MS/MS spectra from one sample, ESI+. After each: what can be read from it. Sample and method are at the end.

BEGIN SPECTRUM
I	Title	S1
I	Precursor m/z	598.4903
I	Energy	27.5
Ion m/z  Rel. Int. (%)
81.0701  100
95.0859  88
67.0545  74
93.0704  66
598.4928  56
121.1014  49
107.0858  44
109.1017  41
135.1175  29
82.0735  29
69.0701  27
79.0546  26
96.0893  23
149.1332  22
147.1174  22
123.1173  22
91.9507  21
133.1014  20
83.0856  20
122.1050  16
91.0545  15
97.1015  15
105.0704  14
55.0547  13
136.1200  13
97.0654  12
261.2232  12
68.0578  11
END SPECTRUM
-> Low-mass fragments fit 149.1332 C11H17+, 147.1174 C11H15+, 135.1175 C10H15+, 133.1014 C10H13+, 123.1173 C9H15+, 121.1014 C9H13+, 109.1017 C8H13+, 107.0858 C8H11+, 105.0704 C8H9+, 97.1015 C7H13+, 95.0859 C7H11+, 93.0704 C7H9+, 91.0545 C7H7+, 83.0856 C6H11+, 81.0701 C6H9+, 79.0546 C6H7+, 69.0701 C5H9+, 67.0545 C5H7+, 55.0547 C4H7+. tR 19.9 min.

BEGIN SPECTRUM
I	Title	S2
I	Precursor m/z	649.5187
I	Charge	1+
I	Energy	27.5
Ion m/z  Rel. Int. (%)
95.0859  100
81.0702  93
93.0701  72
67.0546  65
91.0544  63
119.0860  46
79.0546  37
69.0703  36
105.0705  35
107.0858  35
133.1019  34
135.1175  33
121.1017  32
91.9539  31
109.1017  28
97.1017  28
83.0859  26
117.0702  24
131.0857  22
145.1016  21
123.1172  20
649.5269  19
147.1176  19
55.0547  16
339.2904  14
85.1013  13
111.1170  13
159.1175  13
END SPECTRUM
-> Ion C43H69O4+, likely [M+H-H2O]+ of C43H70O5; structure open. Likely class: Glycerolipids. tR 19.9 min.
Peak formulas, by exact mass: 55.0547 = C4H7+ | 67.0546 = C5H7+ | 69.0703 = C5H9+ | 79.0546 = C6H7+ | 81.0702 = C6H9+ | 83.0859 = C6H11+ | 85.1013 = C6H13+ | 91.0544 = C7H7+ | 93.0701 = C7H9+ | 95.0859 = C7H11+ | 97.1017 = C7H13+ | 105.0705 = C8H9+ | 107.0858 = C8H11+ | 109.1017 = C8H13+ | 111.1170 = C8H15+ | 117.0702 = C9H9+ | 119.0860 = C9H11+ | 121.1017 = C9H13+ | 123.1172 = C9H15+ | 131.0857 = C10H11+ | 133.1019 = C10H13+ | 135.1175 = C10H15+ | 145.1016 = C11H13+ | 147.1176 = C11H15+ | 159.1175 = C12H15+ | 339.2904 = C21H39O3+ | 649.5269 = C43H69O4+ (precursor)

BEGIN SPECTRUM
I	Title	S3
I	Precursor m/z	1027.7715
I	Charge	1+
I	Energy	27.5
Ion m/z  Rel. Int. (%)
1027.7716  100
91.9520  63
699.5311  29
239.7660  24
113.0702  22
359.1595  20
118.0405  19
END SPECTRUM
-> Ion formula probably C67H104NaO6+. Another ion of the same compound would help confirm this. tR 19.9 min.

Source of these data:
Mass spectrometer: Thermo Q Exactive Orbitrap
This injection: run type: pooled QC; material: Blood (plasma); chromatography: Reversed phase; Thermo Acclaim C30 (150 x 2.1mm,3um)
Dataset: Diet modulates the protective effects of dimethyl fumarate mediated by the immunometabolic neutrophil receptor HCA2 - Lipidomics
